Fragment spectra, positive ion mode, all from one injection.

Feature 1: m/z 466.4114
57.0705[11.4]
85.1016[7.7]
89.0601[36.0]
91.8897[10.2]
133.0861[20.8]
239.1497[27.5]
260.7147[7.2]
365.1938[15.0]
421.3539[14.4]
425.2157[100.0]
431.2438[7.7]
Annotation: Ion formula probably C25H56NO6+. Some main peaks are unassigned, so the spectrum may be mixed. Eluted at 692 s.

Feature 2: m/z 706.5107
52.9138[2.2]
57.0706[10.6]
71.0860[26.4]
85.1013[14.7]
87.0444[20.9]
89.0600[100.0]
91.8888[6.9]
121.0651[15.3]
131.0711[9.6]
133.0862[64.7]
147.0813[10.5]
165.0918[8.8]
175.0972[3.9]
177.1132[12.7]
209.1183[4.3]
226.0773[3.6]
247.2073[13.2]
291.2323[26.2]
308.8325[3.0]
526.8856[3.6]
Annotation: Tentatively CCCCCCCCCc1ccc(OCCOCCOCCOCCOCCOCCOCCOCCOCCOCCOCC)cc1 or a related isomer (C37H68O11, [M+NH4]+). Eluted at 679 s.
Candidates for C37H68O11 [M+NH4]+, with the chance of each: 23% CCCCCCCCCc1ccc(OCCOCCOCCOCCOCCOCCOCCOCCOCCOCCOCC)cc1 | 4% CCCCCCCCCCCc1ccc(OCCOCCOCCOCCOCCOCCOCCOCCOCCOCCO)cc1 (in silico) | 73% other
Annotated peaks: 291.2323 C19H31O2+ | 209.1183 C12H17O3+ | 165.0918 C10H13O2+ | 147.0813 C10H11O+ | 131.0711 C6H11O3+ | 121.0651 C8H9O+ | 87.0444 C4H7O2+ | 85.1013 C6H13+ | 71.0860 C5H11+ | 57.0706 C4H9+

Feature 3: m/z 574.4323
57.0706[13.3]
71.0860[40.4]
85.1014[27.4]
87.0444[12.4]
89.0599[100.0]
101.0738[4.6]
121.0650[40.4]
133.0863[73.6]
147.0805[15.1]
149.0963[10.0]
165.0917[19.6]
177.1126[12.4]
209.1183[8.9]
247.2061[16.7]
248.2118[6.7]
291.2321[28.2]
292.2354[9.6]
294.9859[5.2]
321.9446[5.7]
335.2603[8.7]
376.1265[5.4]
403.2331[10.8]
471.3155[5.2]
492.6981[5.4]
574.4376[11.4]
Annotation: Tentatively CCCCCCCCCc1ccc(OCCOCCOCCOCCOCCOCCOCCOCC)cc1 or a related isomer (C31H56O8, [M+NH4]+). Eluted at 680 s.
Annotated peaks: 574.4376 C31H60NO8+ (precursor) | 403.2331 C20H35O8+ (C11H25N lost) | 291.2321 C19H31O2+ | 247.2061 C17H27O+ | 209.1183 C12H17O3+ | 165.0917 C10H13O2+ | 149.0963 C10H13O+ | 147.0805 C10H11O+ | 121.0650 C8H9O+ | 87.0444 C4H7O2+ | 85.1014 C6H13+ | 71.0860 C5H11+ | 57.0706 C4H9+

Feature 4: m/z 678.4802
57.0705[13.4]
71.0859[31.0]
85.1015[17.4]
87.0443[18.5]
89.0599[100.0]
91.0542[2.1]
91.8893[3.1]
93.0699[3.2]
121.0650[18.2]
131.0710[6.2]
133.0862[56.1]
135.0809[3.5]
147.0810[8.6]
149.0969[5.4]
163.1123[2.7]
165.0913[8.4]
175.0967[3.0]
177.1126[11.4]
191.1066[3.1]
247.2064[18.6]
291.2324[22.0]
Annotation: Tentatively CC(C)CCCCCCc1ccc(OCCOCCOCCOCCOCCOCCOCCOCCOCCOCCO)cc1 or a related isomer (C35H64O11, [M+NH4]+). Class: Phenol ethers. Eluted at 678 s.
Candidates for C35H64O11 [M+NH4]+, with the chance of each: 29% CCCCCCCCCc1ccc(OCCOCCOCCOCCOCCOCCOCCOCCOCCOCCO)cc1 | 14% CCCCCCC(C)(C)c1ccc(OCCOCCOCCOCCOCCOCCOCCOCCOCCOCCO)cc1 | 6% CC(C)C(C)CC(C)(C)c1ccc(OCCOCCOCCOCCOCCOCCOCCOCCOCCOCCO)cc1 | 3% CC(C)CCCCCCc1ccc(OCCOCCOCCOCCOCCOCCOCCOCCOCCOCCO)cc1 | 48% other
Annotated peaks: 291.2324 C19H31O2+ | 247.2064 C17H27O+ | 177.1126 C8H17O4+ | 165.0913 C10H13O2+ | 149.0969 C10H13O+ | 147.0810 C10H11O+ | 133.0862 C6H13O3+ | 131.0710 C6H11O3+ | 121.0650 C8H9O+ | 89.0599 C4H9O2+ | 87.0443 C4H7O2+ | 85.1015 C6H13+ | 71.0859 C5H11+ | 57.0705 C4H9+

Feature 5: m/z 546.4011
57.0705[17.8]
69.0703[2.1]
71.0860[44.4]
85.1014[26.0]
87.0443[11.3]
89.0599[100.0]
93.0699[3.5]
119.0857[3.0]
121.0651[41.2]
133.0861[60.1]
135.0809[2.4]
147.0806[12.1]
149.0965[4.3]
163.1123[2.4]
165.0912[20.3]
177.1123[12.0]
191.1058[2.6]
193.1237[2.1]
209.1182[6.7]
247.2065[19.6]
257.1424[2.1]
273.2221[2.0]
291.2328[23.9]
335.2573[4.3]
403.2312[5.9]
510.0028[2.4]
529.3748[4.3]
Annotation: Tentatively CCCCCCCCCc1ccc(OCCOCCOCCOCCOCCOCCOCCO)cc1 (C29H52O8, [M+NH4]+). Class: Phenol ethers. Eluted at 680 s.
Candidates for C29H52O8 [M+NH4]+, with the chance of each: 55% CCCCCCCCCc1ccc(OCCOCCOCCOCCOCCOCCOCCO)cc1 | 9% CCCCCCC(C)(C)c1ccc(OCCOCCOCCOCCOCCOCCOCCO)cc1 | 4% CCC(C)CCC(CC)c1ccc(OCCOCCOCCOCCOCCOCCOCCO)cc1 | 32% other
Annotated peaks: 529.3748 C29H53O8+ (NH3 lost) | 291.2328 C19H31O2+ | 247.2065 C17H27O+ | 209.1182 C12H17O3+ | 165.0912 C10H13O2+ | 149.0965 C10H13O+ | 147.0806 C10H11O+ | 121.0651 C8H9O+ | 87.0443 C4H7O2+ | 85.1014 C6H13+ | 71.0860 C5H11+ | 57.0705 C4H9+

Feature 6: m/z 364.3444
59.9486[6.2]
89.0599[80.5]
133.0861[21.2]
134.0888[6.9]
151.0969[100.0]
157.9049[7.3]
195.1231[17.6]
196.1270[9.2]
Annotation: Ion C20H46NO4+, likely [M+NH4]+ of C20H42O4; structure open. Class: Organooxygen compounds. Eluted at 687 s.
Candidates for C20H42O4 [M+NH4]+, with the chance of each: 51% 2-[2-(2-tetradecoxyethoxy)ethoxy]ethanol, CCCCCCCCCCCCCCOCCOCCOCCO | 5% 2-[2-(2-tetradecan-2-yloxyethoxy)ethoxy]ethanol, CCCCCCCCCCCCC(C)OCCOCCOCCO | 44% other
Annotated peaks: 151.0969 C6H15O4+

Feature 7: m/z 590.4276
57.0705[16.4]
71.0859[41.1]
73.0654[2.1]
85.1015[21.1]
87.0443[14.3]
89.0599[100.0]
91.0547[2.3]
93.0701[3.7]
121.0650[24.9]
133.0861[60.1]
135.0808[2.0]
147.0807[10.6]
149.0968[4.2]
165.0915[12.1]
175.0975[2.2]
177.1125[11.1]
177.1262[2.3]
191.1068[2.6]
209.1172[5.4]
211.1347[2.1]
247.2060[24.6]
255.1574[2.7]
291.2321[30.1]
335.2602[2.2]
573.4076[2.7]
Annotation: Tentatively CCCCCCCCCc1ccc(OCCOCCOCCOCCOCCOCCOCCOCCO)cc1 or a related isomer (C31H56O9, [M+NH4]+). Class: Phenol ethers. Eluted at 679 s.
Candidates for C31H56O9 [M+NH4]+, with the chance of each: 30% CCCCCCCCCc1ccc(OCCOCCOCCOCCOCCOCCOCCOCCO)cc1 | 20% CCCCCCC(C)(C)c1ccc(OCCOCCOCCOCCOCCOCCOCCOCCO)cc1 | 50% other
Annotated peaks: 291.2321 C19H31O2+ | 247.2060 C17H27O+ | 209.1172 C12H17O3+ | 165.0915 C10H13O2+ | 149.0968 C10H13O+ | 147.0807 C10H11O+ | 121.0650 C8H9O+ | 87.0443 C4H7O2+ | 85.1015 C6H13+ | 71.0859 C5H11+ | 57.0705 C4H9+

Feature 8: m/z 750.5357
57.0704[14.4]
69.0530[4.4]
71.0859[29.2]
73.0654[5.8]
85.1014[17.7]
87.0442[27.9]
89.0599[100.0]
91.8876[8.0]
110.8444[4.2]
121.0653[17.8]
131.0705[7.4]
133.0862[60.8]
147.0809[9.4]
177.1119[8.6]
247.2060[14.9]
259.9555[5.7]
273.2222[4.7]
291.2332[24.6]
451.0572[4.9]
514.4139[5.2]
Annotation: Ion formula probably C39H76NO12+. Eluted at 677 s.
Candidates for C39H72O12 [M+NH4]+, with the chance of each: 13% CCCCCCCCCc1ccc(OCCOCCOCCOCCOCCOCCOCCOCCOCCOCCOCCOCC)cc1 | 87% other
Annotated peaks: 291.2332 C19H31O2+ | 273.2222 C19H29O+ | 247.2060 C17H27O+ | 177.1119 C8H17O4+ | 147.0809 C10H11O+ | 133.0862 C6H13O3+ | 131.0705 C6H11O3+ | 121.0653 C8H9O+ | 89.0599 C4H9O2+ | 87.0442 C4H7O2+ | 85.1014 C6H13+ | 73.0654 C4H9O+ | 71.0859 C5H11+ | 57.0704 C4H9+

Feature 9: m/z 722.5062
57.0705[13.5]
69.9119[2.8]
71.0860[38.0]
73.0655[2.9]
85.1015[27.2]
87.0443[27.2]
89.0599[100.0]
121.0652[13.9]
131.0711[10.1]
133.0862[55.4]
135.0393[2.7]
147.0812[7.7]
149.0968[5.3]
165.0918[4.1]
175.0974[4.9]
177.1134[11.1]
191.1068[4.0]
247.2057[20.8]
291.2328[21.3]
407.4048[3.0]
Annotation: Tentatively CCCCCCCCCc1ccc(OCCOCCOCCOCCOCCOCCOCCOCCOCCOCCOCCO)cc1 or a related isomer (C37H68O12, [M+NH4]+). Class: Phenol ethers. Eluted at 677 s.
Candidates for C37H68O12 [M+NH4]+, with the chance of each: 37% CCCCCCCCCc1ccc(OCCOCCOCCOCCOCCOCCOCCOCCOCCOCCOCCO)cc1 | 11% CCCCCCC(C)(C)c1ccc(OCCOCCOCCOCCOCCOCCOCCOCCOCCOCCOCCO)cc1 | 6% CCC(C)CCC(CC)c1ccc(OCCOCCOCCOCCOCCOCCOCCOCCOCCOCCOCCO)cc1 | 46% other
Annotated peaks: 291.2328 C19H31O2+ | 247.2057 C17H27O+ | 191.1068 C12H15O2+ | 177.1134 C8H17O4+ | 175.0974 C8H15O4+ | 165.0918 C10H13O2+ | 149.0968 C10H13O+ | 147.0812 C10H11O+ | 133.0862 C6H13O3+ | 131.0711 C6H11O3+ | 121.0652 C8H9O+ | 89.0599 C4H9O2+ | 87.0443 C4H7O2+ | 85.1015 C6H13+ | 71.0860 C5H11+ | 57.0705 C4H9+

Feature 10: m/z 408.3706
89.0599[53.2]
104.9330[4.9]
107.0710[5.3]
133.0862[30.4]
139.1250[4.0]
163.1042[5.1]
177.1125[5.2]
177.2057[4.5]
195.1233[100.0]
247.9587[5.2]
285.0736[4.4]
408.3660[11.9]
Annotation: Ion C22H50NO5+, likely [M+NH4]+ of C22H46O5; structure open. Class: Organooxygen compounds. Eluted at 685 s.
Candidates for C22H46O5 [M+NH4]+, with the chance of each: 30% 2-[2-[2-(2-tetradecoxyethoxy)ethoxy]ethoxy]ethanol, CCCCCCCCCCCCCCOCCOCCOCCOCCO | 3% CCCCCCCCCCCCC(C)OCCOCCOCCOCCO (in silico) | 67% other
Annotated peaks: 408.3660 C22H50NO5+ (precursor) | 195.1233 C8H19O5+ | 107.0710 C4H11O3+

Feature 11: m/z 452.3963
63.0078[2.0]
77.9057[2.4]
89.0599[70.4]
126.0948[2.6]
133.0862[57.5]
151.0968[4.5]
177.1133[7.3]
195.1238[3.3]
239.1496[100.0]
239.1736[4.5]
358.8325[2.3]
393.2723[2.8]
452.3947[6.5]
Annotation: Likely CCCCCCCCCCCCCCOCCOCCOCCOCCOCCO or a close isomer (C24H50O6, [M+NH4]+). Class: Organooxygen compounds. Eluted at 686 s.
Candidates for C24H50O6 [M+NH4]+, with the chance of each: 74% CCCCCCCCCCCCCCOCCOCCOCCOCCOCCO | 26% other
Annotated peaks: 452.3947 C24H54NO6+ (precursor) | 239.1496 C10H23O6+ | 151.0968 C6H15O4+

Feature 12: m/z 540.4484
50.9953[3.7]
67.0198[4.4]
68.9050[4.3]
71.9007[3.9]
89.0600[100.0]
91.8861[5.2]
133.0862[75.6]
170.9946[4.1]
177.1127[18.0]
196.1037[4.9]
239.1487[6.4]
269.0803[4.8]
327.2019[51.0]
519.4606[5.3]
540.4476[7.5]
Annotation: Tentatively CCCCCCCCCCCCCCOCCOCCOCCOCCOCCOCCOCCO or a related isomer (C28H58O8, [M+NH4]+). Class: Organooxygen compounds. Eluted at 685 s.
Candidates for C28H58O8 [M+NH4]+, with the chance of each: 59% CCCCCCCCCCCCCCOCCOCCOCCOCCOCCOCCOCCO | 41% other
Annotated peaks: 540.4476 C28H62NO8+ (precursor) | 327.2019 C14H31O8+ | 239.1487 C10H23O6+

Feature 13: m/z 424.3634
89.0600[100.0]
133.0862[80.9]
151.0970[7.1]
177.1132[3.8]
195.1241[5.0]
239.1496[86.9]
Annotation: Likely Laureth-5, CCCCCCCCCCCCOCCOCCOCCOCCOCCO or a close isomer (C22H46O6, [M+NH4]+). Class: Organooxygen compounds. Eluted at 687 s.
Candidates for C22H46O6 [M+NH4]+, with the chance of each: 49% Laureth-5, CCCCCCCCCCCCOCCOCCOCCOCCOCCO | 17% CCCCCCCCCCC(C)OCCOCCOCCOCCOCCO | 9% CCCCCCCCCC(CC)OCCOCCOCCOCCOCCO | 4% CCCCCCCC(CCCC)OCCOCCOCCOCCOCCO | 21% other
Annotated peaks: 239.1496 C10H23O6+ (C12H27N lost) | 195.1241 C8H19O5+ | 151.0970 C6H15O4+

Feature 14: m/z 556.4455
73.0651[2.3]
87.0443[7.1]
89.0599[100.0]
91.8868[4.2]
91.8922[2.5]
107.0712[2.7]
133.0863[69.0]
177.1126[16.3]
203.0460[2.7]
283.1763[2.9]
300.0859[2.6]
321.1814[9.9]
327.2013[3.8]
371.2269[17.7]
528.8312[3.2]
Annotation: Likely Octaethylene glycol monododecyl ether, CCCCCCCCCCCCOCCOCCOCCOCCOCCOCCOCCOCCO or a close isomer (C28H58O9, [M+NH4]+). Class: Organooxygen compounds. Eluted at 684 s.
Candidates for C28H58O9 [M+NH4]+, with the chance of each: 73% Octaethylene glycol monododecyl ether, CCCCCCCCCCCCOCCOCCOCCOCCOCCOCCOCCOCCO | 27% other
Annotated peaks: 371.2269 C16H35O9+ (C12H27N lost) | 177.1126 C8H17O4+ | 133.0863 C6H13O3+ | 89.0599 C4H9O2+ | 87.0443 C4H7O2+

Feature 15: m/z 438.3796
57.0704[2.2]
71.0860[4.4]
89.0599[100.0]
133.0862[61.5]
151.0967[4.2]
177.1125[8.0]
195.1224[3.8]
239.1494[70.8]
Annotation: Ion C23H52NO6+, likely [M+NH4]+ of C23H48O6; structure open. Class: Organooxygen compounds. Eluted at 698 s.
Candidates for C23H48O6 [M+NH4]+, with the chance of each: 20% 2-[2-[2-[2-(2-tridecoxyethoxy)ethoxy]ethoxy]ethoxy]ethanol, CCCCCCCCCCCCCOCCOCCOCCOCCOCCO | 11% CCCCCCCCCCCC(C)OCCOCCOCCOCCOCCO (in silico) | 69% other
Annotated peaks: 239.1494 C10H23O6+ (C13H29N lost) | 151.0967 C6H15O4+ | 71.0860 C5H11+

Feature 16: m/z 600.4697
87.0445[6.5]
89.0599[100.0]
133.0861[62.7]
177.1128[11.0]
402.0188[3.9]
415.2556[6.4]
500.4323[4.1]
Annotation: Likely Polidocanol, CCCCCCCCCCCCOCCOCCOCCOCCOCCOCCOCCOCCOCCO or a close isomer (C30H62O10, [M+NH4]+). Class: Organooxygen compounds. Eluted at 683 s.
Candidates for C30H62O10 [M+NH4]+, with the chance of each: 88% Polidocanol, CCCCCCCCCCCCOCCOCCOCCOCCOCCOCCOCCOCCOCCO | 12% other
Annotated peaks: 500.4323 C29H58NO5+ (CH8O5 lost) | 415.2556 C18H39O10+ (C12H27N lost) | 177.1128 C8H17O4+ | 133.0861 C6H13O3+ | 89.0599 C4H9O2+ | 87.0445 C4H7O2+

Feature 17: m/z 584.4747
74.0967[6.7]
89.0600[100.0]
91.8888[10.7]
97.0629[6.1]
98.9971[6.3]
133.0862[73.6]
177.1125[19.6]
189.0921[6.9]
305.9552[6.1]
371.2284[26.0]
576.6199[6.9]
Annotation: Tentatively CCCCCCCCCCCCCCOCCOCCOCCOCCOCCOCCOCCOCCO or a related isomer (C30H62O9, [M+NH4]+). Class: Organooxygen compounds. Eluted at 684 s.
Candidates for C30H62O9 [M+NH4]+, with the chance of each: 59% CCCCCCCCCCCCCCOCCOCCOCCOCCOCCOCCOCCOCCO | 41% other
Annotated peaks: 371.2284 C16H35O9+ | 189.0921 C12H13O2+ | 177.1125 C8H17O4+ | 133.0862 C6H13O3+ | 89.0600 C4H9O2+

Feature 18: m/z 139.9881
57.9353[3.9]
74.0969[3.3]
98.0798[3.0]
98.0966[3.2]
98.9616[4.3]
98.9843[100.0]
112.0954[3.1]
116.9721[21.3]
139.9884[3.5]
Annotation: Reads as inorganic or metal-containing ion. Eluted at 681 s.

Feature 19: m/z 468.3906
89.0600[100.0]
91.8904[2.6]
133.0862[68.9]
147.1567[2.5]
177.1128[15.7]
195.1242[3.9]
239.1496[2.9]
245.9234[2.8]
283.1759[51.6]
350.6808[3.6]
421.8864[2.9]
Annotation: Ion C24H54NO7+, likely [M+NH4]+ of C24H50O7; structure open. Class: Organooxygen compounds. Eluted at 686 s.
Candidates for C24H50O7 [M+NH4]+, with the chance of each: 38% Hexaethylene glycol monododecyl ether, CCCCCCCCCCCCOCCOCCOCCOCCOCCOCCO | 5% CCCCCCCCCCC(C)OCCOCCOCCOCCOCCOCCO (in silico) | 57% other
Annotated peaks: 283.1759 C12H27O7+ (C12H27N lost)

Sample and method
Mass spectrometer: Q Exactive
Preparation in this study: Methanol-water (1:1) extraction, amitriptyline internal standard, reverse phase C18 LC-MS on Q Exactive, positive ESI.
Run type: medium control
Medium: diluted BHI
Treatment: phloretin
Time: 24 h
Setting: anaerobic
Extract: methanol-water (1:1)
Method: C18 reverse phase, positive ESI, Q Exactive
Project: Bacteroides thetaiotaomicron
